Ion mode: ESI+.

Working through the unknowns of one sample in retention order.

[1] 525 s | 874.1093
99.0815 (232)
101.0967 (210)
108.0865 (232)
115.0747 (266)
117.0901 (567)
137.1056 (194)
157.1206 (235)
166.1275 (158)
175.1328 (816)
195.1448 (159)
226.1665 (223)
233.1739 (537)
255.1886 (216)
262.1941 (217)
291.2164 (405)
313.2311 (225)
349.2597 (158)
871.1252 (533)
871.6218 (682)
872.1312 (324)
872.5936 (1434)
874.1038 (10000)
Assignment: Fragments with one fitting formula: 101.0967 C6H13O+.

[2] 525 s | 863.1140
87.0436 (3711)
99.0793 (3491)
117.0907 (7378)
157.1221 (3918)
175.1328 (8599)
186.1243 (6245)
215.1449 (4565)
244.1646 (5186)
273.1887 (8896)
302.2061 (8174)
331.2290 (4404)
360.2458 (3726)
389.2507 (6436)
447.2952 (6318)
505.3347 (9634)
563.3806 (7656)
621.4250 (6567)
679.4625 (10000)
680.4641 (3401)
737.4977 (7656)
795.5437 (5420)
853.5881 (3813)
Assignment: Fragments with one fitting formula: 157.1221 C9H17O2+, 87.0436 C4H7O2+.

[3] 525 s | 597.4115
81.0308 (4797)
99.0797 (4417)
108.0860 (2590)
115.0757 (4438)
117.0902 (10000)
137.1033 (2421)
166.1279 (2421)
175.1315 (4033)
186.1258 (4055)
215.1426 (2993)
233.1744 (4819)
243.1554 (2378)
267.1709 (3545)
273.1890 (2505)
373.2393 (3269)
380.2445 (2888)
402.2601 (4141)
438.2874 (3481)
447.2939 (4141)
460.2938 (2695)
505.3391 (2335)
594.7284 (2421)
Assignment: Fragments with one fitting formula: 115.0757 C6H11O2+.

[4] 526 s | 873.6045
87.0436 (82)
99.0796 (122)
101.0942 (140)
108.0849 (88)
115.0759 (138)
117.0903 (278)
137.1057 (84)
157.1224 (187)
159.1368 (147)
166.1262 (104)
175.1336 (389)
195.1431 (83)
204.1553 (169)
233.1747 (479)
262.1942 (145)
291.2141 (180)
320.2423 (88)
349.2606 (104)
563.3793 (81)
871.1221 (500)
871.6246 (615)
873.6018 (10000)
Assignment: Fragments with one fitting formula: 157.1224 C9H17O2+, 115.0759 C6H11O2+, 87.0436 C4H7O2+.

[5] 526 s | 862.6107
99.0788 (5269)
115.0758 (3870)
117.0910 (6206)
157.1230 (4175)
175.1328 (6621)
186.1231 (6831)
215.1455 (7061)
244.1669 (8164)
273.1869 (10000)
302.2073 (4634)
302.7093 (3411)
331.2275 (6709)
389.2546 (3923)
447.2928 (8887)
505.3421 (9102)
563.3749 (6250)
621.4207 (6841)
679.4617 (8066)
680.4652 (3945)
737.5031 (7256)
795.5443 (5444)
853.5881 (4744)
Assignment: Fragments with one fitting formula: 117.0910 C6H13O2+, 115.0758 C6H11O2+.

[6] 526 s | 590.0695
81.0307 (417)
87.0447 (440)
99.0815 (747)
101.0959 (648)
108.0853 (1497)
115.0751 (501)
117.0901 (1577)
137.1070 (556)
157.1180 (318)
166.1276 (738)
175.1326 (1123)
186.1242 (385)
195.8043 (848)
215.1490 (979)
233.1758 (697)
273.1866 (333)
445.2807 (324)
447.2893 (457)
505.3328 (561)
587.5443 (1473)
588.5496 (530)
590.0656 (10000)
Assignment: Fragments with one fitting formula: 137.1070 C8H13N2+, 115.0751 C6H11O2+, 87.0447 C4H7O2+.

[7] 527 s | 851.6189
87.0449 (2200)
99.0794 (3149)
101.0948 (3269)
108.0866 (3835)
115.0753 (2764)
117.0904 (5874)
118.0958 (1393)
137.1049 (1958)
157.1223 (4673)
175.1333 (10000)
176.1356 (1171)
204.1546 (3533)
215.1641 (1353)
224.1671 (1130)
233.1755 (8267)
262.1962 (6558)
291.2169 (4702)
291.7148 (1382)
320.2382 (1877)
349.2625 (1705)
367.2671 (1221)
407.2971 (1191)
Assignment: Fragments with one fitting formula: 157.1223 C9H17O2+, 115.0753 C6H11O2+.

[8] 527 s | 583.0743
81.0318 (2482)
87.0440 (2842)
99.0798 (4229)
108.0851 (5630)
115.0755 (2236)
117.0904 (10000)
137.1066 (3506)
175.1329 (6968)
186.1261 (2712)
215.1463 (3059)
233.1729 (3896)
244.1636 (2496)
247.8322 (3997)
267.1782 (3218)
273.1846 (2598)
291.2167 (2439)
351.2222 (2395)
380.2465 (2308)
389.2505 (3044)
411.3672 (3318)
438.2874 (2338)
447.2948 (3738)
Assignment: Fragments with one fitting formula: 137.1066 C8H13N2+, 115.0755 C6H11O2+, 87.0440 C4H7O2+.

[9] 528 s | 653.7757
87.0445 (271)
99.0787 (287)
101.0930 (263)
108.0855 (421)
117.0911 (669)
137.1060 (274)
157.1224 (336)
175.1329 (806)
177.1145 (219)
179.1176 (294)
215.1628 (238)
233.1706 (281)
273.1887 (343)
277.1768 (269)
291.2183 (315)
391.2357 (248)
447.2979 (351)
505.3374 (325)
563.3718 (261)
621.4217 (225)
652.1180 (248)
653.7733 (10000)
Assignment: Fragments with one fitting formula: 157.1224 C9H17O2+, 117.0911 C6H13O2+, 87.0445 C4H7O2+.

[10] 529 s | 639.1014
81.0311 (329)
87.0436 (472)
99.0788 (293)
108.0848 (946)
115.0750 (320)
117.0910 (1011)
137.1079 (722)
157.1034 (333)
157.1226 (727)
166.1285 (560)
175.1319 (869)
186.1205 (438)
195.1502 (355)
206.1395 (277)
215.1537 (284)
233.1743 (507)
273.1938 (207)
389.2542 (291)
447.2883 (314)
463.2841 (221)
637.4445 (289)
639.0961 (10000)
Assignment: Fragments with one fitting formula: 157.1226 C9H17O2+, 137.1079 C8H13N2+, 117.0910 C6H13O2+, 87.0436 C4H7O2+.

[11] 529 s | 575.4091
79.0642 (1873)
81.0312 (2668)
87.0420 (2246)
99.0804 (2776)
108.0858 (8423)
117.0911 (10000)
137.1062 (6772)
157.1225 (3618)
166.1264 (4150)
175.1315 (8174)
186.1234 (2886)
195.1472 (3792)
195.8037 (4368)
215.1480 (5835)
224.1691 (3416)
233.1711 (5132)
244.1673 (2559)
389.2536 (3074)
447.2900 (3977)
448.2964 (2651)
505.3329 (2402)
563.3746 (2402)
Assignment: Fragments with one fitting formula: 157.1225 C9H17O2+, 137.1062 C8H13N2+, 117.0911 C6H13O2+, 99.0804 C6H11O+.

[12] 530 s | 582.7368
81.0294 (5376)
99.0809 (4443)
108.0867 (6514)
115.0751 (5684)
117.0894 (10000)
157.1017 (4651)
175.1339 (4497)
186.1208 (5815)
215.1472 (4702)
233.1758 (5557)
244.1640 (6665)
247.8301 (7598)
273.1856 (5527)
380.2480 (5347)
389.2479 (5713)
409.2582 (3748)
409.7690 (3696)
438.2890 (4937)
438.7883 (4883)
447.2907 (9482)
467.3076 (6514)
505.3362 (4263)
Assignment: Fragments with one fitting formula: 157.1017 C12H13+, 99.0809 C6H11O+.

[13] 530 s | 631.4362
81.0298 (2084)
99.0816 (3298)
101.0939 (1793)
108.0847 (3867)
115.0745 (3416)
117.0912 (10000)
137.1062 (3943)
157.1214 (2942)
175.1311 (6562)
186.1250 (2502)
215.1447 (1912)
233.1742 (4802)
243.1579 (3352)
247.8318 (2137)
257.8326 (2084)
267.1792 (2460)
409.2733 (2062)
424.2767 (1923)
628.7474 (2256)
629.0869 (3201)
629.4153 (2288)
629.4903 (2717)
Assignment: Fragments with one fitting formula: 137.1062 C8H13N2+, 117.0912 C6H13O2+.

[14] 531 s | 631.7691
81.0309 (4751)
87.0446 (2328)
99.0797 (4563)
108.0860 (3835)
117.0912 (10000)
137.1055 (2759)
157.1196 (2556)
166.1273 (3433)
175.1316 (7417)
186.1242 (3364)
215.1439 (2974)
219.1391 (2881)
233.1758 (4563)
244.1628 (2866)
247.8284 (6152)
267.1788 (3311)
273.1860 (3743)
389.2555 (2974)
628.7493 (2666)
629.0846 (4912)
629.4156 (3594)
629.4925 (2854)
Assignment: Fragments with one fitting formula: 117.0912 C6H13O2+, 87.0446 C4H7O2+.

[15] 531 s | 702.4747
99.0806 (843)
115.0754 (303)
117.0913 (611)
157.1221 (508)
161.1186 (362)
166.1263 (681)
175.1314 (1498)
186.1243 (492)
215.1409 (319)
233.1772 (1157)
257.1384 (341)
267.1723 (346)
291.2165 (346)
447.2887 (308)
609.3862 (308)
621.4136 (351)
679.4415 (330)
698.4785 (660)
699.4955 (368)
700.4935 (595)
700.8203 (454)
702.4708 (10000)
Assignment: Fragments with one fitting formula: 157.1221 C9H17O2+, 117.0913 C6H13O2+, 115.0754 C6H11O2+, 99.0806 C6H11O+.

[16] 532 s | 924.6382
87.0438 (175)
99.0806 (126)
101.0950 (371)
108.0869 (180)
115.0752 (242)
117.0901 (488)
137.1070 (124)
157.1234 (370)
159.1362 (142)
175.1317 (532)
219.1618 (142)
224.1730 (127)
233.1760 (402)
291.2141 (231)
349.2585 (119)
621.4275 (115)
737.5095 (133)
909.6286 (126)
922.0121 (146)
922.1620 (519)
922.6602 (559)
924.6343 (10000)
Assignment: Fragments with one fitting formula: 137.1070 C8H13N2+, 115.0752 C6H11O2+, 99.0806 C6H11O+, 87.0438 C4H7O2+.

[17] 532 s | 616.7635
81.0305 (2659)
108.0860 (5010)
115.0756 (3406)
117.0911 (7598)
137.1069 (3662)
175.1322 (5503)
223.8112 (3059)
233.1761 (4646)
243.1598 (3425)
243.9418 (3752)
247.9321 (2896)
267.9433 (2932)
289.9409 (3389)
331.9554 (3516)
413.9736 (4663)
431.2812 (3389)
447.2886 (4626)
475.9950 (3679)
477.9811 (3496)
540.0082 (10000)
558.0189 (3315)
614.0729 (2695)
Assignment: Reads as inorganic or metal-containing ion. This scan alone may not settle the call. Estimated probability 0.75.

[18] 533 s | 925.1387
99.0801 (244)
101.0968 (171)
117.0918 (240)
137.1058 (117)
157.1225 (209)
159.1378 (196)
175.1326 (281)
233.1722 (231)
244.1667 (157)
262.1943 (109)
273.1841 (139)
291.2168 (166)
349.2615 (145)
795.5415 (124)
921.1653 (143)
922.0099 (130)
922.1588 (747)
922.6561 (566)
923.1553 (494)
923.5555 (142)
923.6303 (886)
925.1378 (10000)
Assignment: Fragments with one fitting formula: 159.1378 C9H19O2+, 157.1225 C9H17O2+.

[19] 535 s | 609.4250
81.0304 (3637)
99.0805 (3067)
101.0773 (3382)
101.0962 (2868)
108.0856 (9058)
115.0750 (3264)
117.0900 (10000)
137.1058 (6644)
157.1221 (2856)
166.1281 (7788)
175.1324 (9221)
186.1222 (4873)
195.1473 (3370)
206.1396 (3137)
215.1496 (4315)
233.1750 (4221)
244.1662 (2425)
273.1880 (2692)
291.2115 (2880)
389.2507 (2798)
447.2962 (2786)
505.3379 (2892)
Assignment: Fragments with one fitting formula: 157.1221 C9H17O2+, 101.0962 C6H13O+, 99.0805 C6H11O+.

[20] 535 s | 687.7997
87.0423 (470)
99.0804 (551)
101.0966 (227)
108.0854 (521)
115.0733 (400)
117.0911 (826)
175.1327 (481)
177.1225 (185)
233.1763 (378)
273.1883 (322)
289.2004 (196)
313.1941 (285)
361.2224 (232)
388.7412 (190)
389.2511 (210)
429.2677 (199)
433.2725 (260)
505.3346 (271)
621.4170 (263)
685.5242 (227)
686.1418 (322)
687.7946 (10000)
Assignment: Fragments with one fitting formula: 117.0911 C6H13O2+, 101.0966 C6H13O+, 99.0804 C6H11O+.

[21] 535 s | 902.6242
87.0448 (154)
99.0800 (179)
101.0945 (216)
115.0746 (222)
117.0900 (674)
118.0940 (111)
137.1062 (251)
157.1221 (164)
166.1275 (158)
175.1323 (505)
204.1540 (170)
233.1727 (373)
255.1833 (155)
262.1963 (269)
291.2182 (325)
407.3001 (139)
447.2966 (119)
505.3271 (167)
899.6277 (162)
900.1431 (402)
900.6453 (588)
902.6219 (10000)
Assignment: Fragments with one fitting formula: 157.1221 C9H17O2+, 137.1062 C8H13N2+, 87.0448 C4H7O2+.

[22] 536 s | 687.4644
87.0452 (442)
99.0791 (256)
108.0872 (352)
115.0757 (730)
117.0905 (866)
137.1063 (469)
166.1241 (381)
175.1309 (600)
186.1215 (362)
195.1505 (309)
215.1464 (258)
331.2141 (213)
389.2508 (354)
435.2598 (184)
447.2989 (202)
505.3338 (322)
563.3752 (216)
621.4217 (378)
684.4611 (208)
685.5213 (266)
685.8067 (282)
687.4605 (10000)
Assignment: Fragments with one fitting formula: 137.1063 C8H13N2+, 115.0757 C6H11O2+.
